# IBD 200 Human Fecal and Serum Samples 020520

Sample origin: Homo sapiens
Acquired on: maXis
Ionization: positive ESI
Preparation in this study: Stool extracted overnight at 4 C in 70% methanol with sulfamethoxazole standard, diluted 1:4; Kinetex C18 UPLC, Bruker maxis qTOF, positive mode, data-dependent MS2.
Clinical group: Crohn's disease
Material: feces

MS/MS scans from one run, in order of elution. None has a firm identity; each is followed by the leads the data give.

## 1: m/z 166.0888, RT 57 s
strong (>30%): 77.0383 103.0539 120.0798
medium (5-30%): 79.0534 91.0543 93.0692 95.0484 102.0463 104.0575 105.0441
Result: Likely Phenylalanine, NC(Cc1ccccc1)C(=O)O (C9H11NO2, [M+H]+).
Candidates for C9H11NO2 [M+H]+, with the chance of each: Phenylalanine, NC(Cc1ccccc1)C(=O)O, p=87%; something else, p=13%

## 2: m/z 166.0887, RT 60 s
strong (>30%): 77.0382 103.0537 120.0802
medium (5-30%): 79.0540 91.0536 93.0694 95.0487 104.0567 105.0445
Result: Fragments: 103.0537 C8H7+, 77.0382 C6H5+. Likely Phenylalanine, NC(Cc1ccccc1)C(=O)O (C9H11NO2, [M+H]+).
Candidates for C9H11NO2 [M+H]+, with the chance of each: Phenylalanine, NC(Cc1ccccc1)C(=O)O, p=87%; something else, p=13%

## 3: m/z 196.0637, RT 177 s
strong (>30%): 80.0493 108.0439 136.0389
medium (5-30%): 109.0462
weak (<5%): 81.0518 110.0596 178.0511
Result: Likely N-Acetyl Mesalazine, CC(=O)Nc1ccc(O)c(C(=O)O)c1 (C9H9NO4, [M+H]+). Likely class: Benzene and substituted derivatives.
Candidates for C9H9NO4 [M+H]+, with the chance of each: N-Acetyl Mesalazine, CC(=O)Nc1ccc(O)c(C(=O)O)c1, p=88%; something else, p=12%

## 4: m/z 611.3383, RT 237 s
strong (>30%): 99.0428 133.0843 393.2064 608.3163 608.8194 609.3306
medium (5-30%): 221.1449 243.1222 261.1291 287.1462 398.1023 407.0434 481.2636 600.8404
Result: Ion formula probably C33H47N4O7+. A better scan would help confirm this.

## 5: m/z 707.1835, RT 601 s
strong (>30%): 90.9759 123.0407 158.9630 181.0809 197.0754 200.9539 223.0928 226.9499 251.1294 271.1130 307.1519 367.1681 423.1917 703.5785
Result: Ion formula probably C30H36NaO18+. Another ion of the same compound would help confirm this.

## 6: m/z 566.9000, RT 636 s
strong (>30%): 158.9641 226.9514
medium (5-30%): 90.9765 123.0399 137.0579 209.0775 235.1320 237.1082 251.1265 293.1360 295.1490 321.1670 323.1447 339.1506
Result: Reads as inorganic or metal-containing ion. A better scan would help confirm this.

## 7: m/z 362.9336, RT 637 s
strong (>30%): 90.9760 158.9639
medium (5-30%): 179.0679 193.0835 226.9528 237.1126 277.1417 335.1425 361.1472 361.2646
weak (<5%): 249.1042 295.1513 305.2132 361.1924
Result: Reads as inorganic or metal-containing ion.

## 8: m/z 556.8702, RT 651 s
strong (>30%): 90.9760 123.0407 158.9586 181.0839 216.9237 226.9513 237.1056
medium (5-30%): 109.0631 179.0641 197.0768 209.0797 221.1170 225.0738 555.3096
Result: Reads as inorganic or metal-containing ion. A better scan would help confirm this.

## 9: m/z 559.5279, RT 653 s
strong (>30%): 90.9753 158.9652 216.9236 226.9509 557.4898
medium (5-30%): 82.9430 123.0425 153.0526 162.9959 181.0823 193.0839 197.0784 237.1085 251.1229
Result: Reads as inorganic or metal-containing ion.

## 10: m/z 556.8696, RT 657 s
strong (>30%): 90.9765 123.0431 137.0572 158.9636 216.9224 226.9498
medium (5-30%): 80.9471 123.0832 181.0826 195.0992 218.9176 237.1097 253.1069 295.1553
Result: Reads as inorganic or metal-containing ion.

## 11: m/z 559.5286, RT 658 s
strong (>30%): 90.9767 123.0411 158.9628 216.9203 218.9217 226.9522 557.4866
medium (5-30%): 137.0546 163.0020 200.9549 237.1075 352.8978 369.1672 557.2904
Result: Reads as inorganic or metal-containing ion. A better scan would help confirm this.

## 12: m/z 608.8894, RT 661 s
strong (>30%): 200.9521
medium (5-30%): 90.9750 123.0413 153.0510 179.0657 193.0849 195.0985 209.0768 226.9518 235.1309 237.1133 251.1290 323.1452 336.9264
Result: Reads as inorganic or metal-containing ion. A better scan would help confirm this.

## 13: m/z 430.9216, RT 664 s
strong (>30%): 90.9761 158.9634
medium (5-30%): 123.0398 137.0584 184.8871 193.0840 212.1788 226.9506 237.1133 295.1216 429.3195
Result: Reads as inorganic or metal-containing ion.

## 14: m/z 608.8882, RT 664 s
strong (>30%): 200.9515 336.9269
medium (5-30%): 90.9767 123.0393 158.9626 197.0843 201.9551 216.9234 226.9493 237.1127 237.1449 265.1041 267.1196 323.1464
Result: Reads as inorganic or metal-containing ion. A better scan would help confirm this.

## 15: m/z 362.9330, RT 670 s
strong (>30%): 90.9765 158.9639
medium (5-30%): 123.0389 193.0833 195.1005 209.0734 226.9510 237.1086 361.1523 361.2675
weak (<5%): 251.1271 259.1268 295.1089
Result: Reads as inorganic or metal-containing ion. A better scan would help confirm this.
